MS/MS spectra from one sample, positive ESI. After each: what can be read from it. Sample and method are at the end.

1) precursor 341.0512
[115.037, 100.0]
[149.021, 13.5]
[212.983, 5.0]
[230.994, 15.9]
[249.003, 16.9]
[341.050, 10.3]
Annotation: Likely O=S(=O)(O)CC1OC(OCC(O)CO)C(O)C(O)C1O or a close isomer (C9H18O10S, [M+Na]+). Likely class: Glycerolipids. Elutes at 1.0 min.
Candidates for C9H18O10S [M+Na]+, with the chance of each: 0.71 O=S(=O)(O)CC1OC(OCC(O)CO)C(O)C(O)C1O | 0.13 O=S(=O)(O)CC1OC(OC(CO)CO)C(O)C(O)C1O | 0.16 something else

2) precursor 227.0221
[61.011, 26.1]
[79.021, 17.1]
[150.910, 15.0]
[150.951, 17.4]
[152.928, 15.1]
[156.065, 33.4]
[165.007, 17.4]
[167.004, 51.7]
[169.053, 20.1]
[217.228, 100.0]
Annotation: Likely inorganic or metal-containing ion. A better scan would help confirm this. Elutes at 1.2 min.

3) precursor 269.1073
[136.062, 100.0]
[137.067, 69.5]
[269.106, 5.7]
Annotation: Likely formula C10H13N5O4 ([M+H]+, ion C10H14N5O4+). What was isolated is the M+1 isotope of that ion. Elutes at 1.3 min.

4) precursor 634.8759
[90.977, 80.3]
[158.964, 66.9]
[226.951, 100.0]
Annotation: Likely inorganic or metal-containing ion. Elutes at 0.9 min.

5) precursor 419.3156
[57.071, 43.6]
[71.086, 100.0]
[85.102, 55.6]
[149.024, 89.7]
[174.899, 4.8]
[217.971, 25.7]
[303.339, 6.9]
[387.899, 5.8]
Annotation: Candidate ion formulas, none certain: C26H43O4+, score 0.81. The first would be C26H42O4 as [M+H]+. If C26H43O4+: peaks explained: 149.024 C8H5O3+, 85.102 C6H13+, 71.086 C5H11+. Elutes at 1.3 min.

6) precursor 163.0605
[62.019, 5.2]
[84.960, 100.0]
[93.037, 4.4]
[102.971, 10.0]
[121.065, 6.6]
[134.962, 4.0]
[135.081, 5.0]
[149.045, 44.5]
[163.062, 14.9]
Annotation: Likely siloxane background ion. Elutes at 1.1 min.

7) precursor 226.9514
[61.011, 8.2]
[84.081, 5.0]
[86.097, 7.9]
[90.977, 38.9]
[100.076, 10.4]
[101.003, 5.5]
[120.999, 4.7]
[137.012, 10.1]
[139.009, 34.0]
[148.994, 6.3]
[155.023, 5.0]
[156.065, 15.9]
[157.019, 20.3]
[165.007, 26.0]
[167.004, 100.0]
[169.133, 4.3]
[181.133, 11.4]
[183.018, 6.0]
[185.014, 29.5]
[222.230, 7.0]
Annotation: Probably not a sample metabolite as such: salt cluster ion, C3H3O6Na4+. A better scan would help confirm this. Elutes at 0.9 min.

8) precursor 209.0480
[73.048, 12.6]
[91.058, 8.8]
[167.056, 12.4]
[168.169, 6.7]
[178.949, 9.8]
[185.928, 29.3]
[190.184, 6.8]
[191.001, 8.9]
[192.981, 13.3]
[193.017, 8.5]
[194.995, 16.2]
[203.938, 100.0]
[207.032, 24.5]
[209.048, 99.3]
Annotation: Likely inorganic or metal-containing ion. A better scan would help confirm this. Elutes at 1.3 min.

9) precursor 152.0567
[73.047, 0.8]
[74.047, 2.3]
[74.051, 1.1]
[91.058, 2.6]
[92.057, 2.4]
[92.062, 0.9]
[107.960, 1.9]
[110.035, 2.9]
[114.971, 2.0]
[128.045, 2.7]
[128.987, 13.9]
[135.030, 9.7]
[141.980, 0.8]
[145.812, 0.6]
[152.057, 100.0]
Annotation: Fragment formulas: 135.030 C5H3N4O+, 110.035 C4H4N3O+. The ion is C5H6N5O+. Elutes at 1.4 min.

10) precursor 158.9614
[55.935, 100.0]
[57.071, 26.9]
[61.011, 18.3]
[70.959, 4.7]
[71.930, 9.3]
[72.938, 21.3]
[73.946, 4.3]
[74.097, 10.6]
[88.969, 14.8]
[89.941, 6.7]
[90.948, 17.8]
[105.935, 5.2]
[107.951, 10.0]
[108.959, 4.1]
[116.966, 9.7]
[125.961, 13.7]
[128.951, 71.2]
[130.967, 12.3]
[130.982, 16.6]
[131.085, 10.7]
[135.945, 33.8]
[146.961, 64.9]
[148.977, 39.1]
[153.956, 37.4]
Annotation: Likely inorganic or metal-containing ion. Elutes at 1.3 min.

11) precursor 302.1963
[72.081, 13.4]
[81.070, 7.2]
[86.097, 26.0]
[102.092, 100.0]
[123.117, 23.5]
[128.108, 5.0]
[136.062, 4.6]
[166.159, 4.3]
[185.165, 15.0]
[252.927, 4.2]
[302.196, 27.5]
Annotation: Assigned ions: 123.117 C9H15+, 102.092 C5H12NO+, 86.097 C5H12N+, 72.081 C4H10N+. Best ion formula, uncertain: C15H28NO5+. Elutes at 1.5 min.
Candidates for C15H27NO5 [M+H]+, with the chance of each: 0.18 CC1(C)CC(OC(=O)CCC(=O)O)CC(C)(C)N1CCO | 0.05 CCON1C(C)(C)CC(OC(=O)CCC(=O)O)CC1(C)C | 0.77 something else

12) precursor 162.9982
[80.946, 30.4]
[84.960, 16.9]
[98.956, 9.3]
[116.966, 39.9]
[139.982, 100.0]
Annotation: Likely inorganic or metal-containing ion. Elutes at 1.4 min.

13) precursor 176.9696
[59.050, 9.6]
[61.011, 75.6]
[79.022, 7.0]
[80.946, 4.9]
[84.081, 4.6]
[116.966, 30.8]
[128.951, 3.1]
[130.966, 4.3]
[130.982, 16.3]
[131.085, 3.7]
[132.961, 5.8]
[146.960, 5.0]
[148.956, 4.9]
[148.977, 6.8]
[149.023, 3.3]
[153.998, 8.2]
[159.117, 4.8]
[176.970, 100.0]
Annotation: Likely inorganic or metal-containing ion. Elutes at 1.3 min.

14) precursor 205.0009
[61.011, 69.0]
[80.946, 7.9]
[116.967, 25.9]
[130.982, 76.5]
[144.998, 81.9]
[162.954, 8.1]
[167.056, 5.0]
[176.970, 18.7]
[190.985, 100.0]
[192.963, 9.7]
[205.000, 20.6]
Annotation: Likely inorganic or metal-containing ion. Elutes at 1.2 min.

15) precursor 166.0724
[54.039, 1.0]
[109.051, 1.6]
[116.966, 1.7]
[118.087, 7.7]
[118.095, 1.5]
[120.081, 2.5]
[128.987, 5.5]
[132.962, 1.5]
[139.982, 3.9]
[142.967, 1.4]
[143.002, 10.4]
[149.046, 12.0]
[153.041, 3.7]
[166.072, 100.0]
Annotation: Fragments: 149.046 C6H5N4O+, 109.051 C4H5N4+. Likely formula C6H7N5O ([M+H]+, ion C6H8N5O+). Elutes at 1.3 min.

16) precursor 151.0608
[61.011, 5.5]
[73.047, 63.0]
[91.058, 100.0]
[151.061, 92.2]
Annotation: Assigned ions: 91.058 C4H11S+, 61.011 C2H5S+. Best ion formula, uncertain: C6H15S2+. Elutes at 1.1 min.
Candidates for C6H15S2 [M]+, with the chance of each: 0.20 CC[S+](CC)CCS (in silico) | 0.80 something else

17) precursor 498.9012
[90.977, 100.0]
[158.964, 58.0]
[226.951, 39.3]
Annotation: Probably not a sample metabolite as such: salt cluster ion, C7H3O10F6Na6+. Elutes at 0.9 min.

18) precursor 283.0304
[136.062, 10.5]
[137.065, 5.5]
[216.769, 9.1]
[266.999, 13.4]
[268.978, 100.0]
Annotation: Likely inorganic or metal-containing ion. Elutes at 1.2 min.

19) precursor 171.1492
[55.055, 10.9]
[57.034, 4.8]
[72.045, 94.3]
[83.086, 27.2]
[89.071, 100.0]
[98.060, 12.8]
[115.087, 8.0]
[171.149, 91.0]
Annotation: Fragment formulas: 89.071 C3H9N2O+, 83.086 C6H11+, 72.045 C3H6NO+. Likely formula C9H18N2O ([M+H]+, ion C9H19N2O+). Elutes at 1.5 min.
Candidates for C9H18N2O [M+H]+, with the chance of each: 0.27 3-Cyclohexyl-1,1-dimethylurea, CN(C)C(=O)NC1CCCCC1 | 0.73 something else

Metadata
Sample origin: Synechococcus elongatus PCC 6301
MS platform: Q Exactive HF
Preparation in this study: Supernatant SPE or methanol-water (4:1) cell pellet extraction; Kinetex C18 micro-flow column, positive ESI, data-dependent MS/MS on Q Exactive HF.
Extract: solid-phase extraction of supernatant
Material: culture supernatant (SPE)
Method: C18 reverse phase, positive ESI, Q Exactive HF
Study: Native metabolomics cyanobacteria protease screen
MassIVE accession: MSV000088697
